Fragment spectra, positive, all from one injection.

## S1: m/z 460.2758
117.055:999 "C5H9O3+" / 89.060:345 "C4H9O2+ (piece *CCOCCO)" / 133.086:246 "C6H13O3+ (piece *CCOCCOCCO)" / 161.081:107 "C7H13O4+" / 177.112:69 "C8H17O4+ (piece *CCOCCOCCOCCO)" / 443.249:50 "C19H39O11+ loss of NH3"
87.044:42 "C4H7O2+" / 103.039:26 / 103.075:19 / 249.133:15 / 131.070:14 / 221.139:11
Interpretation: [M+NH4]+ of C19H38O11, probably COC(=O)COCCOCCOCCOCCOCCOCCOCCOCCO. Class: Carboxylic acids and derivatives. Retention 4.5 min.
Candidates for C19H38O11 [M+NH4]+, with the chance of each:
COC(=O)COCCOCCOCCOCCOCCOCCOCCOCCO 0.74
O=C(O)CCOCCOCCOCCOCCOCCOCCOCCOCCO 0.05
other 0.21

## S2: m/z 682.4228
89.060:999 "C4H9O2+" / 133.086:786 "C6H13O3+" / 177.112:220 "C8H17O4+" / 87.044:145 "C4H7O2+" / 101.060:117 "C5H9O2+" / 145.086:87 "C7H13O3+"
131.070:43 "C6H11O3+" / 189.112:37 / 665.397:35 / 221.139:32 / 239.149:30 / 215.128:28
195.123:26 / 99.044:26 / 107.070:25 / 283.176:23 / 127.076:22 / 171.102:21
175.097:21 / 83.049:18 / 117.091:10
Interpretation: C29H64NO16+; most likely C29H60O16 as [M+NH4]+. No structure assigned. Retention 4.5 min.
Candidates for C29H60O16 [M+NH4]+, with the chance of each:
OCCOCCOCCOCCOCCOCCOCCOCC(O)COCCOCCOCCOCCOCCOCCO (in silico) 0.09
COC(O)COCCOCCOCCOCCOCCOCCOCCOCCOCCOCCOCCOCCOCCO 0.05
OCCOCCOCCOCCOCCOCCOCC(O)CC(O)COCCOCCOCCOCCOCCOCCO (in silico) 0.03
other 0.83

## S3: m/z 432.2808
87.044:999 "C4H7O2+" / 89.060:155 "C4H9O2+ (piece *CCOCCO)" / 131.070:154 "C6H11O3+" / 113.060:126 "C6H9O2+" / 133.086:111 "C6H13O3+ (piece *CCOCCOCCO)" / 175.097:106 "C8H15O4+"
351.202:51 "C16H31O8+ loss of C2H11NO2" / 157.086:39 / 95.049:37 / 117.091:29 / 219.123:28 / 177.112:22
263.149:16 / 201.112:13 / 245.139:13 / 97.065:11 / 139.075:11
Interpretation: [M+NH4]+ of C18H38O10, probably Nonaethylene glycol, OCCOCCOCCOCCOCCOCCOCCOCCOCCO. Class: Organooxygen compounds. Retention 4.5 min.
Candidates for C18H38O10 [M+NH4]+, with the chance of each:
Nonaethylene glycol, OCCOCCOCCOCCOCCOCCOCCOCCOCCO 0.79
other 0.21

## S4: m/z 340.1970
89.060:999 "C4H9O2+" / 117.055:839 "C5H9O3+" / 115.076:735 "C6H11O2+" / 133.086:644 "C6H13O3+" / 134.097:617 / 101.060:564 "C5H9O2+"
304.164:223 / 103.039:223 "C4H7O3+" / 97.065:209 "C6H9O+" / 322.171:188 / 322.131:185 / 295.175:184 "C13H27O7+ loss of CH3NO"
322.208:159 / 137.060:152 "C8H9O2+" / 99.081:146 "C6H11O+" / 87.044:141 "C4H7O2+" / 113.060:118 "C6H9O2+" / 294.136:113
103.075:108 "C5H11O2+" / 276.126:108 / 75.044:107 "C3H7O2+" / 323.113:107 / 262.110:106 / 305.106:99
161.081:96 "C7H13O4+" / 305.138:95 / 131.071:92 "C6H11O3+" / 99.044:89 "C5H7O2+" / 241.120:88 / 130.087:86
81.070:86 "C6H9+" / 80.055:85 / 147.102:83 "C7H15O3+" / 234.113:82 / 84.081:78 / 102.068:78
Interpretation: Tentative composition C14H30NO8+. Retention 4.5 min.

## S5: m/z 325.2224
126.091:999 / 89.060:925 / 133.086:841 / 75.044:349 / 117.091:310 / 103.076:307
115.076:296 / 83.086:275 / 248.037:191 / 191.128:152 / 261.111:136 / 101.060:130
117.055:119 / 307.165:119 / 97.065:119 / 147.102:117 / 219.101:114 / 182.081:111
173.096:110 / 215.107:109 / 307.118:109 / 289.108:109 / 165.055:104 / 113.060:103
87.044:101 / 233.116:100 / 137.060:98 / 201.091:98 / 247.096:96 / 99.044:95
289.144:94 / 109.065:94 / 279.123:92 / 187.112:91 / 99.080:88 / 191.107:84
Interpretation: Small ions: 147.102 C7H15O3+, 133.086 C6H13O3+, 126.091 C7H12NO+, 117.091 C6H13O2+, 117.055 C5H9O3+, 115.076 C6H11O2+, 113.060 C6H9O2+, 109.065 C7H9O+, 103.076 C5H11O2+, 101.060 C5H9O2+, 99.080 C6H11O+, 99.044 C5H7O2+, 97.065 C6H9O+, 89.060 C4H9O2+, 87.044 C4H7O2+, 83.086 C6H11+, 75.044 C3H7O2+. Possible markers: 133.086 (polyethylene glycol unit), 89.060 (polyethylene glycol unit). Retention 4.5 min.

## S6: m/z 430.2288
117.055:999 "C5H9O3+ (piece *CCOCC(=O)OC)" / 103.039:467 "C4H7O3+" / 161.081:108 "C7H13O4+ (piece *CCOCCOCC(=O)OC)" / 103.075:81 "C5H11O2+" / 147.065:49 "C6H11O4+" / 87.044:41 "C4H7O2+"
89.060:39 / 133.086:29 / 147.102:27 / 235.118:21 / 413.202:20 / 191.091:19
249.133:18 / 131.070:17 / 430.229:13 "C17H36NO11+ precursor" / 207.123:13 / 205.107:12 / 163.097:12
121.086:11
Interpretation: [M+NH4]+ of C17H32O11, probably COC(=O)COCCOCCOCCOCCOCCOCCOCC(=O)O. Class: Carboxylic acids and derivatives. Retention 4.5 min.
Candidates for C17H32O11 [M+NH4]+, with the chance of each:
COC(=O)COCCOCCOCCOCCOCCOCCOCC(=O)O 0.74
other 0.26

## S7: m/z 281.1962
103.076:999 "C5H11O2+" / 147.102:760 "C7H15O3+" / 217.123:163 / 117.055:137 "C5H9O3+" / 149.096:132 "C10H13O+" / 173.096:124
203.107:123 / 147.082:120 / 245.117:117 / 263.130:117 / 89.060:112 "C4H9O2+" / 189.091:109
161.096:107 / 115.076:104 "C6H11O2+" / 189.128:97 / 175.112:96 / 175.075:89 / 235.131:88
119.086:86 "C9H11+" / 133.101:84 "C10H13+" / 109.065:84 "C7H9O+" / 116.079:82 / 87.044:77 "C4H7O2+" / 131.085:74 "C10H11+"
99.044:72 "C5H7O2+" / 121.065:72 "C8H9O+" / 93.070:70 "C7H9+" / 263.086:70 / 199.112:69 / 133.086:69 "C6H13O3+"
107.086:68 "C8H11+" / 105.070:67 "C8H9+" / 157.102:67 / 221.118:66 / 135.081:66 "C9H11O+" / 171.117:65
Interpretation: C13H29O6+; most likely C13H28O6 as [M+H]+. No structure assigned. Retention 4.5 min.

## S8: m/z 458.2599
117.055:999 "C5H9O3+" / 103.039:421 "C4H7O3+" / 458.262:271 "C19H40NO11+ precursor" / 161.081:143 "C7H13O4+" / 103.075:86 "C5H11O2+" / 147.065:61 "C6H11O4+"
89.060:56 "C4H9O2+" / 413.202:52 "C17H33O11+ loss of C2H7N" / 133.086:43 "C6H13O3+" / 87.044:42 "C4H7O2+" / 147.102:40 "C7H15O3+" / 249.133:37
235.118:35 / 191.091:32 / 355.196:24 / 131.070:21 / 179.092:19 / 205.107:19
207.122:17 / 163.097:14 / 223.119:14 / 101.060:12 / 121.086:12 / 135.065:11
177.112:10
Interpretation: [M+NH4]+ of C19H36O11; a weak lead is COC(=O)CCOCCOCCOCCOCCOCCOCCOCC(=O)OC or something close to it. Class: Carboxylic acids and derivatives. Retention 4.5 min.
Candidates, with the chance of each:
COC(=O)CCOCCOCCOCCOCCOCCOCCOCC(=O)OC as [M+NH4]+ 0.34
NOCCOCCOCCOCCOCCOCCOCCOCCOCCC(=O)O as [M+H]+ 0.16
COC(=O)CCOCCOCCOCCOCCOCCOCCOCCC(=O)O as [M+NH4]+ 0.03
other 0.47

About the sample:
Source given for the study: environmental samples
MS platform: Q Exactive
Sample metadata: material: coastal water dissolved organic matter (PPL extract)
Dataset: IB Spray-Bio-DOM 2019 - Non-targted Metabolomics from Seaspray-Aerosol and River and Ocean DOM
